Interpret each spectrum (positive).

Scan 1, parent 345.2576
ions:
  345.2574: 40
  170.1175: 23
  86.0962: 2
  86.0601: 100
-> Tentative formulas, best first: C18H37N2O2S+ (score 0.20, explains 84%). Low-mass fragments fit 170.1175 C9H16NO2+, 86.0601 C4H8NO+. It comes off at 161 s.

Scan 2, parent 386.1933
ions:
  285.1441: 20  # C13H21N2O5+
  257.1493: 75  # C12H21N2O4+
  257.0936: 3
  197.1284: 3
  190.0497: 3
  172.0602: 4
  172.0391: 5  # C10H6NO2+
  146.0810: 32  # C6H12NO3+
  146.0599: 2
  144.0654: 100  # C6H10NO3+
  126.0548: 2
  86.0965: 3
  86.0600: 9  # C4H8NO+
-> Likely formula C17H27N3O7 ([M+H]+, ion C17H28N3O7+). Likely class: Carboxylic acids and derivatives. It comes off at 156 s.

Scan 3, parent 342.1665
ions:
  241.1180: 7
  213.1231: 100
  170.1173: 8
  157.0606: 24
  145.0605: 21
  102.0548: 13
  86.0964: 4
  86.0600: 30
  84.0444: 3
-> Tentative formulas, best first: C15H24N3O6+ (score 0.72, explains 100%). Top candidate: [M+H]+ of C15H23N3O6. Under C15H24N3O6+: fragments: 241.1180 C11H17N2O4+, 213.1231 C10H17N2O3+, 170.1173 C9H16NO2+, 157.0606 C6H9N2O3+, 145.0605 C5H9N2O3+, 102.0548 C4H8NO2+, 86.0964 C5H12N+, 86.0600 C4H8NO+. Losses from the precursor: C5H7NO3 to 213.1231. It comes off at 161 s.

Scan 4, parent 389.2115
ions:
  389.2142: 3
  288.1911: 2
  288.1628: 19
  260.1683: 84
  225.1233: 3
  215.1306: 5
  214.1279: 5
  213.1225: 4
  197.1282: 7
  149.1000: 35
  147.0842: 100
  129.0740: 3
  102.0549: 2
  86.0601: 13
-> Losses from the precursor: C5H7NO3 to 260.1683. Low-mass fragments fit 86.0601 C4H8NO+. It comes off at 161 s.

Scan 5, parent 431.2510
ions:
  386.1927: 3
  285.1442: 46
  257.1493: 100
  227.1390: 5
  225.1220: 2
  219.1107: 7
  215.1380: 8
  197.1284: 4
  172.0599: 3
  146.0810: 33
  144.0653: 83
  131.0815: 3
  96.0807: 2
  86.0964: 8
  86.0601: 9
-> Tentative formulas, best first: C19H35N4O7+ (score 0.09, explains 95%). Low-mass fragments fit 146.0810 C6H12NO3+, 144.0653 C6H10NO3+, 86.0964 C5H12N+, 86.0601 C4H8NO+. It comes off at 160 s.

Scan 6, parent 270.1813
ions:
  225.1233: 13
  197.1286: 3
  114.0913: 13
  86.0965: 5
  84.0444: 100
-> Tentative formulas, best first: C13H24N3O3+ (score 0.86, explains 94%). Top candidate: [M+H]+ of C13H23N3O3. Under C13H24N3O3+: main product ions: 225.1233 C11H17N2O3+, 114.0913 C6H12NO+, 86.0965 C5H12N+, 84.0444 C4H6NO+. Losses from the precursor: C2H7N to 225.1233. It comes off at 165 s.

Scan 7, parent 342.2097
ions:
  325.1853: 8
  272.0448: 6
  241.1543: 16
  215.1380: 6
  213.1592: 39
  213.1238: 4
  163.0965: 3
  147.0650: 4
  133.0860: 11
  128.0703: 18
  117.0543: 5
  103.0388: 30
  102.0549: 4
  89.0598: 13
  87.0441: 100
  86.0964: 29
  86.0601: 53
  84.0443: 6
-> Low-mass fragments fit 133.0860 C6H13O3+, 128.0703 C6H10NO2+, 103.0388 C4H7O3+, 89.0598 C4H9O2+, 87.0441 C4H7O2+, 86.0964 C5H12N+, 86.0601 C4H8NO+, 84.0443 C4H6NO+. Possible markers: 86.0964 (leucine or isoleucine immonium). It comes off at 148 s.

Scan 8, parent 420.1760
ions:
  420.1742: 10  # C20H26N3O7+ (precursor)
  319.1280: 13  # C16H19N2O5+
  291.1337: 55  # C15H19N2O4+
  291.0976: 24  # C14H15N2O5+
  273.1220: 18  # C15H17N2O3+
  273.0858: 21  # C14H13N2O4+
  265.1186: 20  # C13H17N2O4+
  193.1057: 33
  192.1015: 16  # C11H14NO2+
  179.0813: 8  # C9H11N2O2+
  162.0543: 36  # C9H8NO2+
  147.0440: 11  # C9H7O2+
  146.0600: 27  # C9H8NO+
  140.0685: 7
  136.0755: 100  # C8H10NO+
  130.0862: 83  # C6H12NO2+
  107.0490: 12  # C7H7O+
  102.0547: 10  # C4H8NO2+
-> Best ion formula, uncertain: C20H26N3O7+. It comes off at 159 s.
Ranked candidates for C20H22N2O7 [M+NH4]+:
14% CC(C)(C)OC(=O)NC(Cc1ccc(O)cc1)C(=O)Oc1ccc([N+](=O)[O-])cc1
3% O=C(NC(Cc1ccc(O)cc1)C(=O)NC(CO)C(=O)O)OCc1ccccc1
83% other

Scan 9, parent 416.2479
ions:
  399.2221: 8  # C17H35O10+ loss of NH3
  371.2281: 24  # C16H35O9+ loss of CH3NO
  283.1738: 4  # C12H27O7+
  221.1389: 2
  205.1068: 5  # C9H17O5+
  197.1290: 2
  177.1120: 19  # C8H17O4+
  175.0960: 2
  162.0762: 4
  140.0680: 100
  133.0857: 73  # C6H13O3+
  120.0806: 2
  117.0544: 7  # C5H9O3+
  103.0386: 3
  102.0548: 3
  89.0597: 88  # C4H9O2+
  87.0440: 6  # C4H7O2+
-> Likely formula C17H34O10 ([M+NH4]+, ion C17H38NO10+). It comes off at 153 s.
Ranked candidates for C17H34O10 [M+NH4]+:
20% O=COCCOCCOCCOCCOCCOCCOCCOCCO (in silico)
80% other

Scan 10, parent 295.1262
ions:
  295.1257: 100  # C12H20N2NaO5+ (precursor)
  278.0672: 5
  259.0592: 2
  237.1094: 3  # C11H18NaO4+ loss of CH2N2O
  235.1063: 4
  212.0530: 17  # C7H11NNaO5+ loss of C5H9N
  198.1315: 5
  193.0581: 7  # C7H10N2NaO3+
  153.8569: 2
  149.0787: 5
  148.0753: 2  # C9H10NO+
  141.0655: 4  # C6H9N2O2+
  121.0837: 4
  120.0810: 5  # C8H10N+
  103.0584: 6
  102.0548: 10  # C4H8NO2+
-> Best ion formula, uncertain: C12H20N2NaO5+. It comes off at 150 s.

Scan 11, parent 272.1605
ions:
  272.1600: 7  # C12H22N3O4+ (precursor)
  186.0734: 2
  146.1173: 44  # C7H16NO2+
  127.0500: 100  # C5H7N2O2+
  109.0396: 7  # C5H5N2O+
  101.0708: 41  # C4H9N2O+
  86.0964: 16  # C5H12N+
  83.0604: 8  # C4H7N2+
-> Best ion formula, uncertain: C12H22N3O4+. It comes off at 149 s.

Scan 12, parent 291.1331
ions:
  247.1080: 3
  230.0814: 5  # C13H12NO3+ loss of C2H7NO
  190.0859: 9  # C11H12NO2+
  162.0912: 58  # C10H12NO+
  146.0598: 100  # C9H8NO+
  120.0807: 96  # C8H10N+
  102.0549: 20  # C4H8NO2+
  86.0965: 3
  84.0445: 2
-> Likely formula C15H18N2O4 ([M+H]+, ion C15H19N2O4+). Likely class: Carboxylic acids and derivatives. It comes off at 158 s.

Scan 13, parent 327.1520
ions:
  327.1522: 100  # C13H24N2NaO6+ (precursor)
  302.2397: 2
  295.1265: 5  # C12H20N2NaO5+ loss of CH4O
  253.1151: 2  # C10H18N2NaO4+ loss of C3H6O2
  198.1124: 5  # C10H16NO3+
  197.0780: 4  # C8H14NaO4+
  181.0835: 5  # C8H14NaO3+
  126.1069: 1
  123.0409: 2
  113.0231: 3  # C5H5O3+
  112.9233: 1
  89.0598: 3  # C4H9O2+
  86.0965: 11  # C5H12N+
  86.0600: 5  # C4H8NO+
  85.0651: 1  # C5H9O+
-> Likely formula C13H24N2O6 ([M+Na]+, ion C13H24N2NaO6+). Another ion of the same compound would help confirm this. It comes off at 164 s.

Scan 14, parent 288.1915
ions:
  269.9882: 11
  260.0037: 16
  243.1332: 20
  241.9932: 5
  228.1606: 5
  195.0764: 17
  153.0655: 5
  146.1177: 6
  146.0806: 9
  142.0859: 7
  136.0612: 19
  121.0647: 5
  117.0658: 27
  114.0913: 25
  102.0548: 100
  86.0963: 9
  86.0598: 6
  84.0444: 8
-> Tentative formulas, best first: C13H26N3O4+ (score 0.21, explains 71%). Losses from the precursor: C2H7N to 243.1332. Low-mass fragments fit 146.1177 C7H16NO2+, 146.0806 C6H12NO3+, 117.0658 C4H9N2O2+, 114.0913 C6H12NO+, 102.0548 C4H8NO2+, 86.0963 C5H12N+, 86.0598 C4H8NO+, 84.0444 C4H6NO+. It comes off at 148 s.

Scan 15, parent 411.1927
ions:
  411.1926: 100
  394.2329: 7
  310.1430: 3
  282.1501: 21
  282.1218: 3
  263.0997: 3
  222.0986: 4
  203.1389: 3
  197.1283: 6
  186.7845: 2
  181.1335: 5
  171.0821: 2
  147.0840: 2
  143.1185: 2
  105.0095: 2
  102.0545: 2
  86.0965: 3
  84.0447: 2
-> Losses from the precursor: C5H7NO3 to 282.1501. Low-mass fragments fit 143.1185 C7H15N2O+, 102.0545 C4H8NO2+, 86.0965 C5H12N+, 84.0447 C4H6NO+. Possible markers: 86.0965 (leucine or isoleucine immonium). It comes off at 155 s.

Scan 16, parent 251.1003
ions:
  251.1001: 100  # C10H16N2NaO4+ (precursor)
  223.1714: 1
  210.1104: 1
  206.0810: 4
  193.0838: 2  # C9H14NaO3+ loss of CH2N2O
  191.1042: 1
  188.0703: 1
  168.0265: 29  # C5H7NNaO4+ loss of C5H9N
  167.0434: 1  # C5H8N2NaO3+ loss of C5H8O
  149.0320: 14  # C5H6N2NaO2+
  146.0596: 4  # C9H8NO+
  124.0368: 15  # C4H7NNaO2+
  122.0869: 1
  120.0806: 2  # C8H10N+
  118.0651: 2  # C8H8N+
  118.0431: 1
  117.0910: 5  # C6H13O2+
  89.0594: 1  # C4H9O2+
-> Best ion formula, uncertain: C10H16N2NaO4+. It comes off at 153 s.

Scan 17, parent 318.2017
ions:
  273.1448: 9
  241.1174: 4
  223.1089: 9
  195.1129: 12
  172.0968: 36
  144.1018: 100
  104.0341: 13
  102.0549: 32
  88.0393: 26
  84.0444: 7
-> Tentative formulas, best first: C14H28N3O5+ (score 0.32, explains 85%). Low-mass fragments fit 172.0968 C8H14NO3+, 144.1018 C7H14NO2+, 104.0341 C3H6NO3+, 102.0549 C4H8NO2+, 88.0393 C3H6NO2+, 84.0444 C4H6NO+. It comes off at 165 s.

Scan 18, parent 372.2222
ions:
  355.2329: 9
  355.1939: 8
  327.2018: 17  # C14H31O8+ loss of CH3NO
  297.1923: 4
  283.1720: 3
  239.1482: 4
  205.1055: 3
  177.1118: 16  # C8H17O4+
  161.0806: 3
  147.1016: 11  # C7H15O3+
  146.0598: 4
  133.0857: 61  # C6H13O3+
  117.0544: 36  # C5H9O3+
  103.0752: 26  # C5H11O2+
  103.0388: 14  # C4H7O3+
  89.0596: 100  # C4H9O2+
  87.0442: 7  # C4H7O2+
  86.0964: 11
-> Tentatively COC(=O)COCCOCCOCCOCCOCCOCCO (C15H30O9, [M+NH4]+). Likely class: Carboxylic acids and derivatives. It comes off at 148 s.
Ranked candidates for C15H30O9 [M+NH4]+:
70% COC(=O)COCCOCCOCCOCCOCCOCCO
5% O=C(O)CCOCCOCCOCCOCCOCCOCCO
25% other

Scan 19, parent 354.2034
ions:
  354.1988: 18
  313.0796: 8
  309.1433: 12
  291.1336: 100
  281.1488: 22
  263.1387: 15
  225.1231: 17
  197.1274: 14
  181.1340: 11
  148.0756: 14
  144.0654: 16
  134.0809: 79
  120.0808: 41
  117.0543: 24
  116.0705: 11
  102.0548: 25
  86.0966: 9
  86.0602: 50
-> Losses from the precursor: C3H9NO2 to 263.1387. Low-mass fragments fit 144.0654 C6H10NO3+, 134.0809 C5H12NO3+, 120.0808 C8H10N+, 117.0543 C5H9O3+, 116.0705 C5H10NO2+, 102.0548 C4H8NO2+, 86.0966 C5H12N+, 86.0602 C4H8NO+. Possible markers: 120.0808 (phenylalanine immonium). It comes off at 158 s.

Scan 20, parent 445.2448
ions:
  445.2443: 100  # C23H33N4O5+ (precursor)
  428.2172: 36  # C23H30N3O5+ loss of NH3
  428.1629: 3
  362.1707: 3  # C18H24N3O5+ loss of C5H9N
  344.1596: 2  # C18H22N3O4+
  261.1228: 12  # C14H17N2O3+
  243.1122: 10  # C14H15N2O2+
  215.1176: 14  # C13H15N2O+
  203.1389: 13  # C9H19N2O3+
  187.1222: 5  # C12H15N2+
  186.1124: 6  # C9H16NO3+
  143.1174: 2  # C7H15N2O+
  120.0806: 22  # C8H10N+
  120.0654: 3  # C4H10NO3+
  103.0389: 2  # C4H7O3+
  102.0548: 7  # C4H8NO2+
  86.0598: 3  # C4H8NO+
  84.0446: 11  # C4H6NO+
-> Best ion formula, uncertain: C23H33N4O5+. It comes off at 156 s.

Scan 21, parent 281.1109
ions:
  281.1105: 100  # C11H18N2NaO5+ (precursor)
  263.0996: 16  # C11H16N2NaO4+ loss of H2O
  194.0788: 10  # C8H13NNaO3+ loss of C3H5NO2
  179.0424: 4  # C6H8N2NaO3+
  176.0696: 2  # C10H10NO2+
  166.0896: 1
  152.1070: 4  # C9H14NO+
  151.0477: 7  # C5H8N2NaO2+
  134.0809: 3  # C5H12NO3+
  120.0805: 5  # C8H10N+
  111.0176: 1
  110.9607: 1
  110.0212: 3  # C3H5NNaO2+
  78.9140: 1
-> Best ion formula, uncertain: C11H18N2NaO5+. It comes off at 154 s.

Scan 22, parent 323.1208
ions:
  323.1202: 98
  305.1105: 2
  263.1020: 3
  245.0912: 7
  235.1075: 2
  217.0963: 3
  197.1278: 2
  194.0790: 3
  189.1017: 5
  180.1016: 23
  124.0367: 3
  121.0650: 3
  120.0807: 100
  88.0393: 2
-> Tentative formulas, best first: C13H20N2NaO6+ (score 0.20, explains 96%). Low-mass fragments fit 120.0807 C8H10N+. Possible markers: 120.0807 (phenylalanine immonium). It comes off at 165 s.

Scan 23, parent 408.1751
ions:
  408.1745: 100  # C17H27N3NaO7+ (precursor)
  325.0791: 14
  307.1278: 5  # C15H19N2O5+
  306.0865: 8
  279.1324: 21  # C12H20N2NaO4+
  263.1024: 4  # C13H15N2O4+
  154.0473: 4  # C5H9NNaO3+
  144.0653: 4  # C6H10NO3+
  140.8774: 3
  125.8425: 2
  120.0806: 4  # C8H10N+
-> Likely formula C17H27N3O7 ([M+Na]+, ion C17H27N3NaO7+). Another ion of the same compound would help confirm this. It comes off at 162 s.

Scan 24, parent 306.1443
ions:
  306.1430: 9  # C15H20N3O4+ (precursor)
  265.1160: 5
  180.1016: 72  # C10H14NO2+
  172.0966: 3
  163.0744: 3
  127.0500: 100  # C5H7N2O2+
  120.0806: 38  # C8H10N+
  109.0396: 9  # C5H5N2O+
  101.0708: 72  # C4H9N2O+
  83.0604: 15  # C4H7N2+
  76.0760: 2
-> Likely formula C15H19N3O4 ([M+H]+, ion C15H20N3O4+). It comes off at 152 s.

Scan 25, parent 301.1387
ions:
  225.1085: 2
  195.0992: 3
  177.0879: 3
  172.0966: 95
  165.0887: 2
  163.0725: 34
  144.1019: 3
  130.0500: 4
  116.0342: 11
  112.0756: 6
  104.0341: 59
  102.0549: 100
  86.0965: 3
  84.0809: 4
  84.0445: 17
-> Tentative formulas, best first: C13H21N2O6+ (score 0.11, explains 81%). Losses from the precursor: C5H7NO3 to 172.0966. Low-mass fragments fit 172.0966 C8H14NO3+, 116.0342 C4H6NO3+, 112.0756 C6H10NO+, 104.0341 C3H6NO3+, 102.0549 C4H8NO2+, 84.0445 C4H6NO+. Possible markers: 84.0445 (glutamate or glutamine fragment). It comes off at 164 s.

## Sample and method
Instrument: Q Exactive
Sample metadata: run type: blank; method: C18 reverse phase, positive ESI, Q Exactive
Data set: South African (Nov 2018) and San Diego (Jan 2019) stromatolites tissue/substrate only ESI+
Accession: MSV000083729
